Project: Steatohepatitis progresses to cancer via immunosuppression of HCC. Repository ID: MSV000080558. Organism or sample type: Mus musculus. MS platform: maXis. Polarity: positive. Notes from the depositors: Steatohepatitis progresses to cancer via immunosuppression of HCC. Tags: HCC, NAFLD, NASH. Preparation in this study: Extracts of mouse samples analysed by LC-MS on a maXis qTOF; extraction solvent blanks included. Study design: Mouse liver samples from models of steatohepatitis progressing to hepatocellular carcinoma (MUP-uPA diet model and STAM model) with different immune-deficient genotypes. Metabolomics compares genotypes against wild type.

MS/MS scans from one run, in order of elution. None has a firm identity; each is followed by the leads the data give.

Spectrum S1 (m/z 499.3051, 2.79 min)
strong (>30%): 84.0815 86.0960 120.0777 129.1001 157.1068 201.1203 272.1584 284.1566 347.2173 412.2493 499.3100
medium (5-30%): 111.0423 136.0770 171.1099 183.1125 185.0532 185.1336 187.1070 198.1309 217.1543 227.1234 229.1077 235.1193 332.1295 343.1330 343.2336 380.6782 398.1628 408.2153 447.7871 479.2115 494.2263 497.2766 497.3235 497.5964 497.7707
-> Small ions: 86.0960 C5H12N+, 84.0815 C5H10N+. Possible markers: 86.0960 (leucine or isoleucine immonium), 84.0815 (lysine or pipecolate immonium).

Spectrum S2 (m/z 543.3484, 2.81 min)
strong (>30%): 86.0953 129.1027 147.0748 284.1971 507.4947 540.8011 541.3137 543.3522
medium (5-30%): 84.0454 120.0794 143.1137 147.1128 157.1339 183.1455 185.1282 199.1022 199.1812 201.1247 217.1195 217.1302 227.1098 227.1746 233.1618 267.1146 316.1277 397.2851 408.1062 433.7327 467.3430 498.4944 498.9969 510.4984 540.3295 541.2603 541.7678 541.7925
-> Small ions: 157.1339 C8H17N2O+, 147.0748 C5H11N2O3+, 129.1027 C6H13N2O+, 86.0953 C5H12N+. Possible markers: 86.0953 (leucine or isoleucine immonium).

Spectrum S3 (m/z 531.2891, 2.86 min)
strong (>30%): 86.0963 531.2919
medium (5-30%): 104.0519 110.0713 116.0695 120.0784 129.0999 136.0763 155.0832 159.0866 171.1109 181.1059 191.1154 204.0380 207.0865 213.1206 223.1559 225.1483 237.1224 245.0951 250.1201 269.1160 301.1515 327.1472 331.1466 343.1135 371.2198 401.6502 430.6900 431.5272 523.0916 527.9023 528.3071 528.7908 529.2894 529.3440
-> Small ions: 136.0763 C8H10NO+, 116.0695 C5H10NO2+, 86.0963 C5H12N+. Possible markers: 136.0763 (tyrosine immonium), 86.0963 (leucine or isoleucine immonium).
